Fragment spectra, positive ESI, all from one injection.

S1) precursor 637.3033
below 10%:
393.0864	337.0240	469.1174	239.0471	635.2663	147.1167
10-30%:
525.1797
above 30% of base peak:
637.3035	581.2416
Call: Precursor loses C4H8 to 581.2416. Best ion formula, uncertain: C33H51O8P2+. This ion alone may not settle the call. It comes off at 2.5 min.

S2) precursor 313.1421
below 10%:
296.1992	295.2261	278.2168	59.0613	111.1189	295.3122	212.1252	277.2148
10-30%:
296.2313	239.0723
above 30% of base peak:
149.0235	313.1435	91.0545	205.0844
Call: Small ions: 91.0545 C7H7+, 59.0613 C2H7N2+. No confident formula. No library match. It comes off at 2.9 min.

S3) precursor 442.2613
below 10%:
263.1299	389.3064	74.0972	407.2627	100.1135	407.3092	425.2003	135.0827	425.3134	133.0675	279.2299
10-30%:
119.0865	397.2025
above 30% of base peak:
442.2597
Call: Small ions: 119.0865 C9H11+, 74.0972 C4H12N+. No confident formula. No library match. It comes off at 0.8 min.

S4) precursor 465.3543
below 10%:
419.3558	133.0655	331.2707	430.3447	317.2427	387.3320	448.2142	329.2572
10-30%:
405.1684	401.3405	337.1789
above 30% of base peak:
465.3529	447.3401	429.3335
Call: Precursor loses 2 H2O to 429.3335, CH2O2 + H2O to 401.3405. No confident formula. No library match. It comes off at 1.1 min.

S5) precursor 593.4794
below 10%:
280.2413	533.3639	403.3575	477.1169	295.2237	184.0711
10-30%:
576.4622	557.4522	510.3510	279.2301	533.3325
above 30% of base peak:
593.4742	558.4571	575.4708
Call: Precursor loses H2O to 575.4708. Best ion formula, uncertain: C36H65O6+. This scan alone may not settle the call. It comes off at 2.0 min.

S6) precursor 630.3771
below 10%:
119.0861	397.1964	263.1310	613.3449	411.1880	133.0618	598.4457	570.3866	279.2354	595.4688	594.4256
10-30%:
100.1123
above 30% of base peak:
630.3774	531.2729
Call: Small ions: 119.0861 C9H11+, 100.1123 C6H14N+. No confident formula. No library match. It comes off at 3.0 min.

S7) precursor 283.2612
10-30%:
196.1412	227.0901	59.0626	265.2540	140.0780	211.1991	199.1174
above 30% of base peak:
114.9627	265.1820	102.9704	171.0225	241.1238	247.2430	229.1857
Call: No confident formula. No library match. It comes off at 2.8 min.

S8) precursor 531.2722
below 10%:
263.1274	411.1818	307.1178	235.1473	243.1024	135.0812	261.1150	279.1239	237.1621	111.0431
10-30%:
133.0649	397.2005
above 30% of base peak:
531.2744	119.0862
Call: Best ion formula, uncertain: C33H39O6+. This ion alone may not settle the call. It comes off at 2.5 min.

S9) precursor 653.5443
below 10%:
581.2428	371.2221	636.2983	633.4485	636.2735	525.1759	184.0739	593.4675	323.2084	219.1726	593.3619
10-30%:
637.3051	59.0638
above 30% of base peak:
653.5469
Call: Best ion formula, uncertain: C38H73N2O6+. This ion alone may not settle the call. It comes off at 2.5 min.

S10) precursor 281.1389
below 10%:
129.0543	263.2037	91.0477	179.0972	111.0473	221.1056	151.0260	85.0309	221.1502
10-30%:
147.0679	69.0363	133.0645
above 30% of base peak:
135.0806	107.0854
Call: Precursor loses C6H10O4 to 135.0806. Small ions: 107.0854 C8H11+. Tentative formulas, best first: C15H21O5+, score 0.19. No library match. It comes off at 0.5 min.

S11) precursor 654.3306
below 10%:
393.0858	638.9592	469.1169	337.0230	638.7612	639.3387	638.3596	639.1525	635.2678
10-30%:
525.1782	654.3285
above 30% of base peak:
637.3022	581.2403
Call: [M+NH4]+ of C33H50O8P2; best candidate, uncertain: CC(C)(C)c1ccc(OP2(=O)OCC3(CO2)COP(=O)(Oc2ccc(C(C)(C)C)cc2C(C)(C)C)OC3)c(C(C)(C)C)c1. It comes off at 2.6 min.
Ranked candidates for C33H50O8P2 [M+NH4]+: CC(C)(C)c1ccc(OP2(=O)OCC3(CO2)COP(=O)(Oc2ccc(C(C)(C)C)cc2C(C)(C)C)OC3)c(C(C)(C)C)c1 (0.63) | something else (0.37)

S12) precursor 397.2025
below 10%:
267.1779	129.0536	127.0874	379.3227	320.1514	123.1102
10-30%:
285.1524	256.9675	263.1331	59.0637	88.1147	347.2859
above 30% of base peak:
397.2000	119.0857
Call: Small ions: 127.0874 C6H11N2O+, 119.0857 C9H11+. No confident formula. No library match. It comes off at 3.0 min.

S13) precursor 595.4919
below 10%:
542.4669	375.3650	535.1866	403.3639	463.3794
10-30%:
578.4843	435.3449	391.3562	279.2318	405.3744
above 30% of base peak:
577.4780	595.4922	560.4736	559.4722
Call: Precursor loses 2 H2O to 559.4722. Best ion formula, uncertain: C36H67O6+. This scan alone may not settle the call. It comes off at 2.3 min.

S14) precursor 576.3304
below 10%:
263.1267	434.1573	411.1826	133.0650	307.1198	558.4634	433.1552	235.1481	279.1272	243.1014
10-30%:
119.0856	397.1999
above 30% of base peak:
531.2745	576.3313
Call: Precursor loses C2H7N to 531.2745. Small ions: 119.0856 C9H11+. Tentative formulas, best first: C35H46NO6+, score 0.35. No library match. It comes off at 2.9 min.

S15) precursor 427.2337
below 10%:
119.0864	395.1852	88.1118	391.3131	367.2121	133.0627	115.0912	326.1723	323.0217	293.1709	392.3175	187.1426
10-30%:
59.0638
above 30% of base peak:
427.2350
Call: Small ions: 119.0864 C9H11+, 88.1118 C5H14N+. No confident formula. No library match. It comes off at 1.1 min.

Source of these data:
Sample: run type: pooled QC
Project: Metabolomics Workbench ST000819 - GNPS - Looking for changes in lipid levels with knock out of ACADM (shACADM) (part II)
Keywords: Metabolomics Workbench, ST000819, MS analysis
